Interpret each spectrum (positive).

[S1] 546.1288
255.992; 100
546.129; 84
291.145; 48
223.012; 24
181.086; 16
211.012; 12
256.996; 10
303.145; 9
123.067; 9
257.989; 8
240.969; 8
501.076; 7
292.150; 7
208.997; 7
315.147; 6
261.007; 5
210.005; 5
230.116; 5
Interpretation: Tentative formulas, best first: C18H28NO18+, score 0.23. Eluted at 424 s.

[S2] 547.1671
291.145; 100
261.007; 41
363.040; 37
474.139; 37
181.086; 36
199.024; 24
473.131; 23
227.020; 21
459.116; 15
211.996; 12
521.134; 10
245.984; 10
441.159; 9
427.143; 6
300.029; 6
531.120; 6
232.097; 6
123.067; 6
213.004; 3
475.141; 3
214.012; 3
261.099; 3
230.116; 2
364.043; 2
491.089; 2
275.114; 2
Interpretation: Tentative formulas, best first: C23H31O15+, score 0.46. Eluted at 448 s.

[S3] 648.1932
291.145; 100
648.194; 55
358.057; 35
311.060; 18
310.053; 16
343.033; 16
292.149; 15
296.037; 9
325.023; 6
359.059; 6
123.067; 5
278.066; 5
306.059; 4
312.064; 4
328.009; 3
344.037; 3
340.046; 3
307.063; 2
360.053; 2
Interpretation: Best ion formula, uncertain: C32H34N5O6S2+. Eluted at 485 s.

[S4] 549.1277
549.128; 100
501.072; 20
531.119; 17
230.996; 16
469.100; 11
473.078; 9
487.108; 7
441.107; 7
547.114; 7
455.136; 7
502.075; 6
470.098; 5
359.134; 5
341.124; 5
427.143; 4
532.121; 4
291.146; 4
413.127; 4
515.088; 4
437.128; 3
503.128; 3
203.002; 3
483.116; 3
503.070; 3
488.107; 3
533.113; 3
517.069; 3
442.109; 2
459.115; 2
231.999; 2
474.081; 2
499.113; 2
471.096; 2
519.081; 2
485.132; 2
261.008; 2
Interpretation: Tentative formulas, best first: C22H29O14S+, score 0.49. Mass differences fit H2O to 531.119. Eluted at 489 s.

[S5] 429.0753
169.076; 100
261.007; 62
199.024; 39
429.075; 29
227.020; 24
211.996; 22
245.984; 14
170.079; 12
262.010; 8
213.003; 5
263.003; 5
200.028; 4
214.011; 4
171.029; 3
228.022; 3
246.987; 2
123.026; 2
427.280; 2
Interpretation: Tentative formulas, best first: C20H17N2O7S+, score 0.09. Eluted at 499 s.

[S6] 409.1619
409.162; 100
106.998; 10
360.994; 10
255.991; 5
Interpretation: Composition C22H26NaO6+; not identified further. Another ion of the same compound would help confirm this. Eluted at 545 s.

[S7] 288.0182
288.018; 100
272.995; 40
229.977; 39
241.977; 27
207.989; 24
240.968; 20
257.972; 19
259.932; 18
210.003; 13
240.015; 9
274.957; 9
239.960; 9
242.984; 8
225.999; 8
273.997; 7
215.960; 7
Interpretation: Reads as metal adduct ion. Eluted at 599 s.

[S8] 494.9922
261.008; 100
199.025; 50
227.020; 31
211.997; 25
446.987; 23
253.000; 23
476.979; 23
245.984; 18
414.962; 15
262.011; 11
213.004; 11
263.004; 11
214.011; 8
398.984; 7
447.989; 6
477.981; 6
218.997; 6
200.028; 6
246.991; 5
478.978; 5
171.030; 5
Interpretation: Likely iron adduct ion: FeC18H17NO10S+. Eluted at 720 s.

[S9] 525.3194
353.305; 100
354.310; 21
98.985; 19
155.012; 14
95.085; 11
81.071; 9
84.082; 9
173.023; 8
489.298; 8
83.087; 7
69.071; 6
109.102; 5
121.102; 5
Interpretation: Likely formula C25H49O9P ([M+H]+, ion C25H50O9P+). Likely class: Glycerophospholipids. Eluted at 769 s.
Annotated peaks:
69.071 C5H9+
81.071 C6H9+
83.087 C6H11+
95.085 C7H11+
98.985 H4O4P+
109.102 C8H13+
121.102 C9H13+
353.305 C22H41O3+
489.298 C25H46O7P+ (2 H2O lost)

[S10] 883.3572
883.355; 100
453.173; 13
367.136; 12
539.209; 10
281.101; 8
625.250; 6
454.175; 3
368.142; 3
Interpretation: Best ion formula, uncertain: C40H60NaO20+. Likely class: Carboxylic acids and derivatives. Eluted at 783 s.

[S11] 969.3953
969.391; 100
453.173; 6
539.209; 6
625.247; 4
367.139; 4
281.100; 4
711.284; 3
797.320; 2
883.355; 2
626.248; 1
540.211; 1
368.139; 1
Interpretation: Likely formula C44H66O22 ([M+Na]+, ion C44H66NaO22+). Eluted at 811 s.
Chance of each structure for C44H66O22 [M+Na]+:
CC1CC(=O)OC(C)CC(=O)OC(C)CC(=O)OC(C)CC(=O)OC(C)CC(=O)OC(C)CC(=O)OC(C)CC(=O)OC(C)CC(=O)OC(C)CC(=O)OC(C)CC(=O)OC(C)CC(=O)O1 (in silico) (18%)
not listed (82%)

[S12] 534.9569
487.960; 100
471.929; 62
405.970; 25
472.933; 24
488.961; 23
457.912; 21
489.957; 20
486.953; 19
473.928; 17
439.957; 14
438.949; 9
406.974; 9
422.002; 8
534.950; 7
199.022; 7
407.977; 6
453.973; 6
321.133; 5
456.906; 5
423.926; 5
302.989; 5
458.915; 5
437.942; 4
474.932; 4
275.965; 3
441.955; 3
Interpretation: Reads as inorganic or metal-containing ion. Eluted at 813 s.

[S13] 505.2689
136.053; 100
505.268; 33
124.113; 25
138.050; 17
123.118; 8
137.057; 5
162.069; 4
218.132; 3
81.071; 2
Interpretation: Fragments with one fitting formula: 124.113 C8H14N+, 123.118 C9H15+. Eluted at 900 s.

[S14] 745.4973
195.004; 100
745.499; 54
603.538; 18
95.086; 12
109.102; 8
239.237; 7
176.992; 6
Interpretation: Likely formula C38H75O10P ([M+Na]+, ion C38H75NaO10P+). Likely class: Glycerophospholipids. Eluted at 1240 s.
Annotated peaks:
95.086 C7H11+
109.102 C8H13+
176.992 C3H7NaO5P+
239.237 C16H31O+
603.538 C37H72NaO4+
745.499 precursor

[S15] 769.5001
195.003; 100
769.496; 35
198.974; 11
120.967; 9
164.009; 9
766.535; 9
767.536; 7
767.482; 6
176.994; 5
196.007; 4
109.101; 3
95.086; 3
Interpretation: Best ion formula, uncertain: C40H75NaO10P+. Eluted at 1306 s.
Annotated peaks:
195.003 C3H9NaO6P+
769.496 precursor

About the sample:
Source: Burkholderia
Instrument: impact
Medium: LB
Time: 24 h
Extract: ethyl acetate
Strain: Burkholderia cenocepacia J2315
Title: Burkholderia trimethoprim LB
Tags: Burkholderia, Trimethoprim
